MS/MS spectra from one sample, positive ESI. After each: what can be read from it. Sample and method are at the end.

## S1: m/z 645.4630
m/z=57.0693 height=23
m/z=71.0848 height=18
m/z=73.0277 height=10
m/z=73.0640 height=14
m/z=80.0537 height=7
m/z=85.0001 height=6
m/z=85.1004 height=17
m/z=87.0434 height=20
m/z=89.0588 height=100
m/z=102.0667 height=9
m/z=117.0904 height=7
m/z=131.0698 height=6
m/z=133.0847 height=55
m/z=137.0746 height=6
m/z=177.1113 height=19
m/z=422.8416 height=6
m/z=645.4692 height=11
By mass alone: 133.0847 C6H13O3+, 89.0588 C4H9O2+, 57.0693 C4H9+. RT 14.2 min.

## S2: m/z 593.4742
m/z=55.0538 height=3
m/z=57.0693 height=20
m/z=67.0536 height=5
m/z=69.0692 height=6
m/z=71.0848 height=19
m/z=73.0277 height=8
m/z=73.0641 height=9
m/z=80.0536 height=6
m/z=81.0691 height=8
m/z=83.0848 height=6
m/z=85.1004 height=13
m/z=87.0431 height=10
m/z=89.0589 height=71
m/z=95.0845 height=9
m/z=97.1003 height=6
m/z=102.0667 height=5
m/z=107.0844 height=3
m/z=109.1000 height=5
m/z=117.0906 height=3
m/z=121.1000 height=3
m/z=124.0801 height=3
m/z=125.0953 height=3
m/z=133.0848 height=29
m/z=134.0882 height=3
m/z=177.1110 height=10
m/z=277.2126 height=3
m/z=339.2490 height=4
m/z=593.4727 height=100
Tentative composition C36H65O6+. This ion alone may not settle the call. RT 14.2 min.

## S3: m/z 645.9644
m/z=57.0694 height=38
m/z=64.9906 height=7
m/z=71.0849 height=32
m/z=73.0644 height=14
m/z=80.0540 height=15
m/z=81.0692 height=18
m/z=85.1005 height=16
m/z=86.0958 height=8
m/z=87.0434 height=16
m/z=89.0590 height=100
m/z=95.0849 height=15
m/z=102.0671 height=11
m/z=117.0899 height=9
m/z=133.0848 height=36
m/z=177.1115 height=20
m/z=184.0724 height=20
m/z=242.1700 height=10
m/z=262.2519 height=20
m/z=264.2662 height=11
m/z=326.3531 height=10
By mass alone: 133.0848 C6H13O3+, 89.0590 C4H9O2+, 57.0694 C4H9+. RT 14.2 min.

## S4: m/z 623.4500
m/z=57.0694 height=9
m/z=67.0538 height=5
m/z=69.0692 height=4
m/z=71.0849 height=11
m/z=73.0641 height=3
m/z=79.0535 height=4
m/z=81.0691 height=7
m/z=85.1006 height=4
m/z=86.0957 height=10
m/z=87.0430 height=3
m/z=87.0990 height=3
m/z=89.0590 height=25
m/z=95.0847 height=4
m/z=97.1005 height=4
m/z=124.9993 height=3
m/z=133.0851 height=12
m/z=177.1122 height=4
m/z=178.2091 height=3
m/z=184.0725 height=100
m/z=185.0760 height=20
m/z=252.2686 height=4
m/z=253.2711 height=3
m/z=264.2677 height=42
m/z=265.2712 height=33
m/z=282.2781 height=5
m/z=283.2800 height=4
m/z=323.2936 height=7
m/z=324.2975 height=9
By mass alone: 133.0851 C6H13O3+, 89.0590 C4H9O2+, 71.0849 C5H11+. RT 14.3 min.

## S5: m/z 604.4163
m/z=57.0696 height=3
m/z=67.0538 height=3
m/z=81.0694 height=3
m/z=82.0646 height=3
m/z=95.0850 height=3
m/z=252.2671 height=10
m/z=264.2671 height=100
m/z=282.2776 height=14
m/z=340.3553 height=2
Ranked ion formulas (unconfirmed): C33H59NNaO7+ 0.20. RT 14.3 min.

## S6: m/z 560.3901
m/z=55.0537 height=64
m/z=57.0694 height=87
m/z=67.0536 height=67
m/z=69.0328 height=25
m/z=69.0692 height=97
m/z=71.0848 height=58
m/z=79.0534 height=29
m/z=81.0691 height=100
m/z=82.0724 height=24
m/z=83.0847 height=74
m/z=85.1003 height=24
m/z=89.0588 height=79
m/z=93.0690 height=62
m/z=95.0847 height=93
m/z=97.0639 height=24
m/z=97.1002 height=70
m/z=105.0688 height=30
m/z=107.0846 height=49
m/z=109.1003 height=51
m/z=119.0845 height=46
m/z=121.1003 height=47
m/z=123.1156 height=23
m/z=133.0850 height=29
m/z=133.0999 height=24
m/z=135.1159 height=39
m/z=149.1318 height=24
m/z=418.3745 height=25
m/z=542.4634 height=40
By mass alone: 95.0847 C7H11+, 81.0691 C6H9+, 69.0692 C5H9+. RT 14.3 min.

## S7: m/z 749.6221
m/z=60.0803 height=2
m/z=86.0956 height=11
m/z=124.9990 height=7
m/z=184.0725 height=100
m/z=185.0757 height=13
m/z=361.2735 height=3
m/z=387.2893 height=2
Probably PC O-34:0, C42H86NO7P, as [M+H]+. What was isolated is the M+1 isotope of that ion. RT 14.4 min.

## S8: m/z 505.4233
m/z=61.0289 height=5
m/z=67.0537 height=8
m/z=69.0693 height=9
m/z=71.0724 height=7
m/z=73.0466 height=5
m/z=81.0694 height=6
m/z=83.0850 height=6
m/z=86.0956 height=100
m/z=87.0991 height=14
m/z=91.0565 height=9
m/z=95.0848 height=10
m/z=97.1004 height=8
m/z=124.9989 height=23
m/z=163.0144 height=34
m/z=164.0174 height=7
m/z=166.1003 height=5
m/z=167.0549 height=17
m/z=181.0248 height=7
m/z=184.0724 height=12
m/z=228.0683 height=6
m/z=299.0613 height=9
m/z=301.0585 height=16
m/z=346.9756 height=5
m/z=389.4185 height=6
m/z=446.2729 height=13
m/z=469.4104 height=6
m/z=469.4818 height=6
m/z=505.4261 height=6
By mass alone: 167.0549 C6H7N4O2+, 95.0848 C7H11+, 86.0956 C5H12N+. RT 14.5 min.

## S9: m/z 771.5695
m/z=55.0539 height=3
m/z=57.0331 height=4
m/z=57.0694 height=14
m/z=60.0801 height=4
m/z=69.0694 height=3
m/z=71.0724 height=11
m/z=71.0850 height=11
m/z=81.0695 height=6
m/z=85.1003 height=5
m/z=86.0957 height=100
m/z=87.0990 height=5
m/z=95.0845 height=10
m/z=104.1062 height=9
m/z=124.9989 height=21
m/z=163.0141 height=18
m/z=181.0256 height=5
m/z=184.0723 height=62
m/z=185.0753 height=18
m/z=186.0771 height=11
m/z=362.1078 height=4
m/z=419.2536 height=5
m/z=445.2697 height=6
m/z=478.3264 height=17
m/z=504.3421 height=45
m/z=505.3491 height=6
By mass alone: 86.0957 C5H12N+, 71.0850 C5H11+, 57.0694 C4H9+. RT 14.6 min.

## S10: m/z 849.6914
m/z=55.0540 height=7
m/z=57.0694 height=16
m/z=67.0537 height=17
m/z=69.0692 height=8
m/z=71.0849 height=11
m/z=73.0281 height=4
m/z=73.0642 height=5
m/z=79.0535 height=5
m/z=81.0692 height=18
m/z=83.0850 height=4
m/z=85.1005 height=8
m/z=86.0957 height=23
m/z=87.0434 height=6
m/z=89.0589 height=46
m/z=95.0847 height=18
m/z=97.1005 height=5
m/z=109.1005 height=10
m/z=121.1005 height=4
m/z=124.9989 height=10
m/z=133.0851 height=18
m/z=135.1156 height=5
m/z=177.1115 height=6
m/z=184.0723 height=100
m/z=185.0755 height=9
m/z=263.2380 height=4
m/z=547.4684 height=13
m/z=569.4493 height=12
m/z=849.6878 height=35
By mass alone: 133.0851 C6H13O3+, 89.0589 C4H9O2+, 86.0957 C5H12N+. RT 14.7 min.

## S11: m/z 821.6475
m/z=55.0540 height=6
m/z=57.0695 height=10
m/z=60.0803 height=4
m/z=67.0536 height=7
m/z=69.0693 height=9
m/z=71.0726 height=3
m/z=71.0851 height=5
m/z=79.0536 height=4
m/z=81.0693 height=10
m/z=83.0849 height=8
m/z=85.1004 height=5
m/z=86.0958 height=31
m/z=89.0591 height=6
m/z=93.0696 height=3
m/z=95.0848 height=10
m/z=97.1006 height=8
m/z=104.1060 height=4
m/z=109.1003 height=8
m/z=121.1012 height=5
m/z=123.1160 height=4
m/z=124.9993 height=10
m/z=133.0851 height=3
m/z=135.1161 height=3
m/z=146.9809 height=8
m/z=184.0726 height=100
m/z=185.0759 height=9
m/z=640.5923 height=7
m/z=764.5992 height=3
Tentative composition C46H91N2NaO6P+. RT 14.8 min.

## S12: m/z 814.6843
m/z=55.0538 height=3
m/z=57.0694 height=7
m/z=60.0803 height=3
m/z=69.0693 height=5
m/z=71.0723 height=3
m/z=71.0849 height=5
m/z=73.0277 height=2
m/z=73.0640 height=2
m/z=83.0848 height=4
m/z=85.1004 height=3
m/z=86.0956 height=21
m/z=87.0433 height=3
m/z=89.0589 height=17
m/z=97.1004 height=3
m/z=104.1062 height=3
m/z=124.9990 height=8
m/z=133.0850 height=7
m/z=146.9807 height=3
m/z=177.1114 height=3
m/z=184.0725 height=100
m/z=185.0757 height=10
[M+H]+ of SM 42:2;O2, C47H93N2O6P. What was isolated is the M+1 isotope of that ion. RT 14.8 min.

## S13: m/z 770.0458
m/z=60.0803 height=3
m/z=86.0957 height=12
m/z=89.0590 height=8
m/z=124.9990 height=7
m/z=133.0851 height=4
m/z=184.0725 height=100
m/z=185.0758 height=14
By mass alone: 89.0590 C4H9O2+, 86.0957 C5H12N+. RT 14.8 min.

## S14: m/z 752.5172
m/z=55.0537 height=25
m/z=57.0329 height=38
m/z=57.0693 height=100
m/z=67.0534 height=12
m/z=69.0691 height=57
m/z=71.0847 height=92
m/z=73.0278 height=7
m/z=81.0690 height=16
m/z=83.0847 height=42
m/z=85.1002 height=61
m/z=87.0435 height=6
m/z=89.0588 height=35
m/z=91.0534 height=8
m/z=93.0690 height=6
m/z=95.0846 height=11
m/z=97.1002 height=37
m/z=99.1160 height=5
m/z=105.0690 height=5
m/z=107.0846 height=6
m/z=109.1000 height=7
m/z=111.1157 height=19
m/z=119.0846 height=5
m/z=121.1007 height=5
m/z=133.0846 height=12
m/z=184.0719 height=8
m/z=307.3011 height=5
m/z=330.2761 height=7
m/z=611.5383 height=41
Tentative composition C40H76NNaO8P+. This ion alone may not settle the call. RT 14.8 min.

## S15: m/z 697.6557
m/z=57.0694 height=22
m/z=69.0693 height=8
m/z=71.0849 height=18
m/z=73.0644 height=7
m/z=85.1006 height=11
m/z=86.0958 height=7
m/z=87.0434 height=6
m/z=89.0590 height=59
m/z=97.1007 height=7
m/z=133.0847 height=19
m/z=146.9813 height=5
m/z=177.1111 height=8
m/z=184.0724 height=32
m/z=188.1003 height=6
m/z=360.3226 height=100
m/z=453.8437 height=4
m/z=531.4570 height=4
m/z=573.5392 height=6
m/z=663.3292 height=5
By mass alone: 133.0847 C6H13O3+, 89.0590 C4H9O2+, 57.0694 C4H9+. RT 14.9 min.

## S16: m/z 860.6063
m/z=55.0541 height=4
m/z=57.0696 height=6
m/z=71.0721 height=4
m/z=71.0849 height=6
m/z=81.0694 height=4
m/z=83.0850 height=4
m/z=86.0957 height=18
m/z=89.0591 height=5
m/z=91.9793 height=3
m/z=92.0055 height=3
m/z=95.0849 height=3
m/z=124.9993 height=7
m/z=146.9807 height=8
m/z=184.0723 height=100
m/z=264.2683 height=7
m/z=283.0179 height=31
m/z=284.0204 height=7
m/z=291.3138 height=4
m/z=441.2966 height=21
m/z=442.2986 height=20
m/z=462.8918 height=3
By mass alone: 86.0957 C5H12N+, 71.0849 C5H11+, 57.0696 C4H9+. RT 15.0 min.

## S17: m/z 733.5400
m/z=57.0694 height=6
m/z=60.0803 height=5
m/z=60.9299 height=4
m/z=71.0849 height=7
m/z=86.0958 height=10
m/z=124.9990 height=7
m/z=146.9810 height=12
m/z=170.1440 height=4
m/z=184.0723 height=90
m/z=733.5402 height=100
By mass alone: 86.0958 C5H12N+, 71.0849 C5H11+, 57.0694 C4H9+. RT 15.2 min.

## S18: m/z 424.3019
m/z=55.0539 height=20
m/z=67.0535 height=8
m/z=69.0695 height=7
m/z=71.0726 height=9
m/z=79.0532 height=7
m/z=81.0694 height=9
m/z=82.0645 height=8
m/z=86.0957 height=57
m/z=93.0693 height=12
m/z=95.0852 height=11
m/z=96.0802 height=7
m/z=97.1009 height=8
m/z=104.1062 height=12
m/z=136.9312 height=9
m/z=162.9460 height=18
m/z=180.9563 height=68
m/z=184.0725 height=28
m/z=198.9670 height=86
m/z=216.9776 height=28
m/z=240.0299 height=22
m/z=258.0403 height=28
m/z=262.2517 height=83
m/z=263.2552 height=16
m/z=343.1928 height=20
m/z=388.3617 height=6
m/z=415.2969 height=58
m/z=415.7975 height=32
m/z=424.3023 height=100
By mass alone: 104.1062 C5H14NO+, 86.0957 C5H12N+, 55.0539 C4H7+. RT 15.5 min.

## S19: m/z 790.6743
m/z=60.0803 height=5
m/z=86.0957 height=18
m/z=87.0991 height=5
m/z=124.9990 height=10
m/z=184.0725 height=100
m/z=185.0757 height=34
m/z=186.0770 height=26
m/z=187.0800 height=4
By mass alone: 86.0957 C5H12N+, 60.0803 C3H10N+. RT 15.5 min.

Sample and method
Organism or sample type: Homo sapiens
Acquired on: Orbitrap Fusion Lumos
Preparation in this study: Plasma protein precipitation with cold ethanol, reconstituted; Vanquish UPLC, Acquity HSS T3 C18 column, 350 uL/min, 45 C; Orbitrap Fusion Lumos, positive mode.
This injection: group: suite 1 material B; method: C18 HSS T3, positive mode; material: plasma (NIST RM 8231 suite); extract: cold ethanol protein precipitation
Title: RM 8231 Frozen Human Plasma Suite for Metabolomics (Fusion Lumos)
